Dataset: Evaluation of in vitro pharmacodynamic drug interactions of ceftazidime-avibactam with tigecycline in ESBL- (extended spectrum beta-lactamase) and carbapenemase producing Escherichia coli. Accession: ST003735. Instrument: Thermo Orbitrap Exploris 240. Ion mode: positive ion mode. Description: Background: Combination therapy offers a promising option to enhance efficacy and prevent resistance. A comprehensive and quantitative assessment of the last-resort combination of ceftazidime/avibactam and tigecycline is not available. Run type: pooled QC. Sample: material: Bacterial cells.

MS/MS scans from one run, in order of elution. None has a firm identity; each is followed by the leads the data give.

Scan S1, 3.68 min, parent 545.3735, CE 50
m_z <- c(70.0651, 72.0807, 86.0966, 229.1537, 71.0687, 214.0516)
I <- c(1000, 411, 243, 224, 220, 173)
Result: By mass alone: 86.0966 C5H12N+, 72.0807 C4H10N+, 70.0651 C4H8N+. Often a marker: 86.0966 (leucine or isoleucine immonium), 70.0651 (proline immonium); isomers are possible.

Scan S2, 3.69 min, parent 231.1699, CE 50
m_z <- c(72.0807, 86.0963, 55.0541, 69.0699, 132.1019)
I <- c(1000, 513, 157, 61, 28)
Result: [M+H]+ of C11H22N2O3; a weak lead is ValylIsoleucine, CCC(C)C(NC(=O)C(N)C(C)C)C(=O)O or something close to it. Class: Carboxylic acids and derivatives. (p = 0.55).
Peak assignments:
55.0541 C4H7+
69.0699 C5H9+
72.0807 C4H10N+
86.0963 C5H12N+

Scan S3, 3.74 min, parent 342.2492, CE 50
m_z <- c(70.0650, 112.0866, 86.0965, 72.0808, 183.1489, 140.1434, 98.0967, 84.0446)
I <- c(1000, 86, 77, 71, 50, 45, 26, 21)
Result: By mass alone: 112.0866 C5H10N3+, 86.0965 C5H12N+, 72.0808 C4H10N+, 70.0650 C4H8N+. Often a marker: 70.0650 (proline immonium); isomers are possible. Tentative formulas, best first: C16H32N5O3+ 0.43.
